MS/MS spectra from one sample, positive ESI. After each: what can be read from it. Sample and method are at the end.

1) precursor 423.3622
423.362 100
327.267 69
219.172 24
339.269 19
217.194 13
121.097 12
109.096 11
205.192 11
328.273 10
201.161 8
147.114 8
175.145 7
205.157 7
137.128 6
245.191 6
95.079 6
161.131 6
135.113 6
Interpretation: C30H47O+; most likely C30H46O as [M+H]+. No structure assigned. (p = 0.85). Elutes at 359 s.
Peak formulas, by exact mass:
- m/z 423.362 C30H47O+ (precursor)
- m/z 339.269 C24H35O+ loss of C6H12
- m/z 327.267 C23H35O+ loss of C7H12
- m/z 245.191 C17H25O+
- m/z 219.172 C15H23O+
- m/z 217.194 C16H25+
- m/z 205.192 C15H25+
- m/z 205.157 C14H21O+
- m/z 201.161 C15H21+
- m/z 175.145 C13H19+
- m/z 161.131 C12H17+

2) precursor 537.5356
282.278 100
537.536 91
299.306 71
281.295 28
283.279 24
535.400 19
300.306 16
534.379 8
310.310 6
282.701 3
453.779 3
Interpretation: [M+H]+ of C34H68N2O2; a weak lead is N-[2-(hexadecanoylamino)ethyl]hexadecanamide, CCCCCCCCCCCCCCCC(=O)NCCNC(=O)CCCCCCCCCCCCCCC or something close to it. (p = 0.64). Elutes at 361 s.
Structure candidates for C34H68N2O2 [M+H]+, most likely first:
- N-[2-(hexadecanoylamino)ethyl]hexadecanamide, CCCCCCCCCCCCCCCC(=O)NCCNC(=O)CCCCCCCCCCCCCCC, p=0.64
- something else, p=0.36
Peak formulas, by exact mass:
- m/z 537.536 C34H69N2O2+ (precursor)
- m/z 310.310 C20H40NO+
- m/z 299.306 C18H39N2O+
- m/z 282.278 C18H36NO+
- m/z 281.295 C18H37N2+

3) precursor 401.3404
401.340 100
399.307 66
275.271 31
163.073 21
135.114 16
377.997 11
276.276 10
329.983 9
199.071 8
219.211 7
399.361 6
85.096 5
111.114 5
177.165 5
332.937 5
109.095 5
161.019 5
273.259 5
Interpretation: Best ion formula, uncertain: C27H45O2+. A better scan would help confirm this. Elutes at 363 s.

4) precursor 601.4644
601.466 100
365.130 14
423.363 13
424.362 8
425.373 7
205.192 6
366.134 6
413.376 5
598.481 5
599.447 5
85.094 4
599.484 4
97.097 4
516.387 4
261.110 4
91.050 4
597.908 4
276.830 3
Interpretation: Best ion formula, uncertain: C32H66NaO8+. Another ion of the same compound would help confirm this. Elutes at 363 s.

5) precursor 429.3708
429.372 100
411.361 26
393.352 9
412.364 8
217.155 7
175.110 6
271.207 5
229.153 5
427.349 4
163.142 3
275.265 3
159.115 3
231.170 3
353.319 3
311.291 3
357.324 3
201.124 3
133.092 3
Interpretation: Best ion formula, uncertain: C29H49O2+. (p = 0.88). Elutes at 364 s.
Peak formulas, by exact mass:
- m/z 429.372 C29H49O2+ (precursor)
- m/z 411.361 C29H47O+ loss of H2O
- m/z 393.352 C29H45+ loss of 2 H2O
- m/z 353.319 C26H41+ loss of C3H8O2
- m/z 311.291 C20H39O2+
- m/z 271.207 C19H27O+
- m/z 175.110 C12H15O+
- m/z 159.115 C12H15+

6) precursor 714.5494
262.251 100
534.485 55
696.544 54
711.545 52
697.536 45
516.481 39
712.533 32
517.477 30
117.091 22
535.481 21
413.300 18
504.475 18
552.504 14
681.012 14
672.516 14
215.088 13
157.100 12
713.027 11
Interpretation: Likely the lipid HexCer 34:2;O3 (C40H75NO9, [M+H]+). (p = 0.75). Elutes at 365 s.
Peak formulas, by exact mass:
- m/z 696.544 C40H74NO8+ loss of H2O
- m/z 535.481 C38H63O+
- m/z 534.485 C34H64NO3+
- m/z 516.481 C34H62NO2+
- m/z 504.475 C33H62NO2+
- m/z 262.251 C18H32N+
- m/z 157.100 C12H13+
- m/z 117.091 C6H13O2+

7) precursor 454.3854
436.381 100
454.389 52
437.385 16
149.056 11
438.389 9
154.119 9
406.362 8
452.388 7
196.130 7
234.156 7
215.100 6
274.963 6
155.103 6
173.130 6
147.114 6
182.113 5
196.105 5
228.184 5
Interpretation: Best ion formula, uncertain: C27H52NO4+. A better scan would help confirm this. (p = 0.79). Elutes at 366 s.
Peak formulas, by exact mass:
- m/z 454.389 C27H52NO4+ (precursor)
- m/z 436.381 C27H50NO3+ loss of H2O
- m/z 196.130 C11H18NO2+
- m/z 173.130 C13H17+

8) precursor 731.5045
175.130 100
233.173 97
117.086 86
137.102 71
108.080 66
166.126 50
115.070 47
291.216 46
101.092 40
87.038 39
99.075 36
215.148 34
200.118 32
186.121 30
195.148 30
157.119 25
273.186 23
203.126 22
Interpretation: Best ion formula, uncertain: C41H73NaO7P+. Another ion of the same compound would help confirm this. Much of the strong signal is not assigned to this ion. Elutes at 367 s.

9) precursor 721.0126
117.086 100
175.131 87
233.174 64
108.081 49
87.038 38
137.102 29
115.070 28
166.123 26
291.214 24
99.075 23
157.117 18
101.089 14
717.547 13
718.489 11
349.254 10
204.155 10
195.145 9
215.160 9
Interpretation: By mass alone: 166.123 C10H16NO+, 108.081 C7H10N+. Elutes at 368 s.

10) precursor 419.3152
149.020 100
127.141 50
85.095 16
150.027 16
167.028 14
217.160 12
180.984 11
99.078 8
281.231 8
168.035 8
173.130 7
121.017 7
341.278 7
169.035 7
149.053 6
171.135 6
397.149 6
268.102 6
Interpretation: Best ion formula, uncertain: C26H43O4+. Much of the strong signal is not assigned to this ion. Elutes at 370 s.

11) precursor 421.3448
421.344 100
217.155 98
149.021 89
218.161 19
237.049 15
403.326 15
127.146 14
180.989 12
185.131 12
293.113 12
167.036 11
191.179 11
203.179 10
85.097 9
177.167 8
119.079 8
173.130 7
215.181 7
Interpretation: Best ion formula, uncertain: C30H45O+. A better scan would help confirm this. Much of the strong signal is not assigned to this ion. Elutes at 372 s.

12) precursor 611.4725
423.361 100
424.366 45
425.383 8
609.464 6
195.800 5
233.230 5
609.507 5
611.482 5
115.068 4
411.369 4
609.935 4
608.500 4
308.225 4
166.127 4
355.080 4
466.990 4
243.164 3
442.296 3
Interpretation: C39H63O5+; most likely C39H62O5 as [M+H]+. No structure assigned. A better scan would help confirm this. (p = 0.72). Elutes at 374 s.
Peak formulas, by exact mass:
- m/z 423.361 C30H47O+

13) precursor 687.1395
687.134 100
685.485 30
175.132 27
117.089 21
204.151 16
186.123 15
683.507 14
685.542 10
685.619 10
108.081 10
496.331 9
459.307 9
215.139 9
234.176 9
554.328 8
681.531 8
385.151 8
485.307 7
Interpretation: By mass alone: 108.081 C7H10N+. Elutes at 376 s.

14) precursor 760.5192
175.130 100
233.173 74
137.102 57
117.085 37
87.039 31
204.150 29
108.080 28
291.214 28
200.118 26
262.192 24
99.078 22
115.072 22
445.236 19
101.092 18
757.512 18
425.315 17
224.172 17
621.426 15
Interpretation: Best ion formula, uncertain: C42H76NNaO7P+. Another ion of the same compound would help confirm this. Elutes at 377 s.

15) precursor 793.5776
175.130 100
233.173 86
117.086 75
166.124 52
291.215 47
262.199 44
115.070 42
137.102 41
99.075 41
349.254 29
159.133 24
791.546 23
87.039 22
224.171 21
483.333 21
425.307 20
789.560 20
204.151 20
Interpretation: Best ion formula, uncertain: C44H83NaO8P+. Another ion of the same compound would help confirm this. Much of the strong signal is not assigned to this ion. Elutes at 377 s.

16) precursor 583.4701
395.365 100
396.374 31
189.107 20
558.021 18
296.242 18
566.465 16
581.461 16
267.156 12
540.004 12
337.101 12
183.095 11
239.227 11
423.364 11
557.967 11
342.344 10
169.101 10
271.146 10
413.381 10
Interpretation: Best ion formula, uncertain: C38H63O4+. A better scan would help confirm this. (p = 0.87). Elutes at 377 s.
Peak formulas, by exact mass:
- m/z 423.364 C30H47O+
- m/z 395.365 C29H47+
- m/z 271.146 C21H19+
- m/z 267.156 C15H23O4+
- m/z 169.101 C13H13+

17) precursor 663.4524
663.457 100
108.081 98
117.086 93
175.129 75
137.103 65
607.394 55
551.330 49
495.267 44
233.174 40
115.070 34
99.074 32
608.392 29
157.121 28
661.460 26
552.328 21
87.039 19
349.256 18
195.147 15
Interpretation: Ion formula C42H64O4P+; adduct and structure open. A better scan would help confirm this. Much of the strong signal is not assigned to this ion. Elutes at 378 s.

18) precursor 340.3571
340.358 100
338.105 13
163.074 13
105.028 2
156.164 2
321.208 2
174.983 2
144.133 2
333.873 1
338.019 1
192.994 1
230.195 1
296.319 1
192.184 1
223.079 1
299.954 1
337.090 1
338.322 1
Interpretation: Best ion formula, uncertain: C22H46NO+. A better scan would help confirm this. Elutes at 379 s.

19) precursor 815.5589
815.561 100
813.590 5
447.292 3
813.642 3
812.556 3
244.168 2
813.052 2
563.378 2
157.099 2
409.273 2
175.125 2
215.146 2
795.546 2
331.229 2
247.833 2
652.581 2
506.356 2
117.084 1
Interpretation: Best ion formula, uncertain: C46H81NaO8P+. Another ion of the same compound would help confirm this. Elutes at 380 s.

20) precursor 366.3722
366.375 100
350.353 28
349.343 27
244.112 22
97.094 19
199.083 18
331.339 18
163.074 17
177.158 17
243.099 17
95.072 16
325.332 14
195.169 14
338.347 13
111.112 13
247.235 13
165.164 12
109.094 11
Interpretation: A weak lead: FA 24:1 amide, C24H47NO, [M+H]+. Elutes at 381 s.

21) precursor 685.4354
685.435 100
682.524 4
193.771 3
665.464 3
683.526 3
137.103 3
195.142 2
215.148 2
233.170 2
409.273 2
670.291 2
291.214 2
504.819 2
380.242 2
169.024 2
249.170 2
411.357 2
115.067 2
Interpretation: Ion formula C42H63NaO4P+; adduct and structure open. Another ion of the same compound would help confirm this. Elutes at 382 s.

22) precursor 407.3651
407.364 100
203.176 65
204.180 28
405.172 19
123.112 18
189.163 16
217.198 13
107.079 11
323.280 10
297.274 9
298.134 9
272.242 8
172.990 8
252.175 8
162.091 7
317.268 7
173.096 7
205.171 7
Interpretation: Best ion formula, uncertain: C30H47+. A better scan would help confirm this. Elutes at 386 s.

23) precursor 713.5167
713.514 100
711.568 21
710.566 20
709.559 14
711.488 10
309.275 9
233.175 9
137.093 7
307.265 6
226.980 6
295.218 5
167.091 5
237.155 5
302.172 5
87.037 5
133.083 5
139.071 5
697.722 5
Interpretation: Best ion formula, uncertain: C38H74NaO10+. Another ion of the same compound would help confirm this. Elutes at 386 s.

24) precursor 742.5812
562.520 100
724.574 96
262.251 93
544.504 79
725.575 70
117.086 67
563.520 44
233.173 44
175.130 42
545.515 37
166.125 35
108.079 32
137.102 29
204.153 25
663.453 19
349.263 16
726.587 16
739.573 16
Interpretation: C42H80NO9+; most likely C42H79NO9 as [M+H]+. No structure assigned. (p = 0.75). Elutes at 388 s.
Peak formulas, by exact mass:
- m/z 724.574 C42H78NO8+ loss of H2O
- m/z 563.520 C40H67O+
- m/z 562.520 C36H68NO3+
- m/z 545.515 C33H69O5+
- m/z 544.504 C36H66NO2+
- m/z 262.251 C18H32N+
- m/z 233.173 C12H25O4+
- m/z 108.079 C7H10N+

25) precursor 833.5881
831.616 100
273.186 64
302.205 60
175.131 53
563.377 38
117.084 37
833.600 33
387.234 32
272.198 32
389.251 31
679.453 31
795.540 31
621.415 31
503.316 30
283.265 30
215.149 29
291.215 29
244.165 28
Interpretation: Best ion formula, uncertain: C48H83NO8P+. The selected precursor is its M+1 isotope peak. (p = 0.51). Elutes at 388 s.

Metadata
Species: Homo sapiens
Acquired on: maXis
Run details: material: skin; clinical group: healthy
Dataset: DrugMetabolism
